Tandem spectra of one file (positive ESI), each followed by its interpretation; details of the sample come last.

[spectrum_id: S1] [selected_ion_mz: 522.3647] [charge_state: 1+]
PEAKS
57.034 36, 69.070 61 C5H9+, 71.050 133 C4H7O+, 85.029 105 C4H5O2+, 93.070 39, 95.085 69 C7H11+, 97.065 98 C6H9O+, 99.044 30, 107.086 43 C8H11+, 107.967 35
129.055 40 C6H9O3+, 135.117 322 C10H15+, 153.128 999 C10H17O+, 154.131 71, 171.138 519 C10H19O2+
END
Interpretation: [M+NH4]+ of C26H48O9; probably Rha-C10-C10, CCCCCCCC(CC(=O)O)OC(=O)CC(CCCCCCC)OC1OC(C)C(O)C(O)C1O or a near isomer. Likely class: Fatty Acyls. It comes off at 6.2 min.
Chance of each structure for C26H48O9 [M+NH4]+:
- Rha-C10-C10, CCCCCCCC(CC(=O)O)OC(=O)CC(CCCCCCC)OC1OC(C)C(O)C(O)C1O 0.74
- other 0.26

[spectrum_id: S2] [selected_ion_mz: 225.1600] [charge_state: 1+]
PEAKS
70.066 458 C4H8N+ loss of C8H13NO2, 84.045 44 C4H6NO+ loss of C8H15NO, 86.097 142 C5H12N+ loss of C7H9NO2, 97.065 42 C6H9O+ loss of C6H12N2O, 112.040 146 C5H6NO2+ loss of C7H15N, 112.076 999 C6H10NO+ loss of C6H11NO, 140.035 54, 140.071 310 C7H10NO2+ loss of C5H11N
END
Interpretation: C12H21N2O2+; most likely C12H20N2O2 as [M+H]+. No structure assigned. Likely class: Carboxylic acids and derivatives. It comes off at 3.1 min.

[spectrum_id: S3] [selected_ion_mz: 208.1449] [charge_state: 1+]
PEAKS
70.066 152 C4H8N+ loss of C7H10N2O, 72.081 40 C4H10N+ loss of C7H8N2O, 84.960 68, 110.060 110 C6H8NO+ loss of C5H10N2, 120.081 116 C8H10N+ loss of C3H8N2O, 138.056 99, 148.076 57 C9H10NO+ loss of C2H8N2, 149.071 53 C8H9N2O+ loss of C3H9N, 150.092 79 C9H12NO+ loss of C2H6N2, 163.086 57 C9H11N2O+ loss of C2H7N
164.070 41, 164.107 61 C10H14NO+ loss of CH4N2, 166.087 39, 166.123 48 C10H16NO+ loss of CH2N2, 179.118 42 C10H15N2O+ loss of CH3N, 181.134 37 C10H17N2O+ loss of HCN, 190.087 91, 190.123 55, 191.083 41, 191.119 91 C11H15N2O+ loss of NH3
191.155 42, 208.145 999 C11H18N3O+ (precursor)
END
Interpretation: Ion formula probably C11H18N3O+. It comes off at 2.3 min.
Chance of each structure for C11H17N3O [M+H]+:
- 3-(aminomethyl)-6-piperidin-3-yl-1H-pyridin-2-one, NCc1ccc(C2CCCNC2)[nH]c1=O 0.15
- other 0.85

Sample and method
Species: Homo sapiens
Acquired on: Q Exactive
Sample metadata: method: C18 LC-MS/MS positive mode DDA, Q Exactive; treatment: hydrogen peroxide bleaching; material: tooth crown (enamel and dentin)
Title: phase 3 300 human teeth samples
Accession: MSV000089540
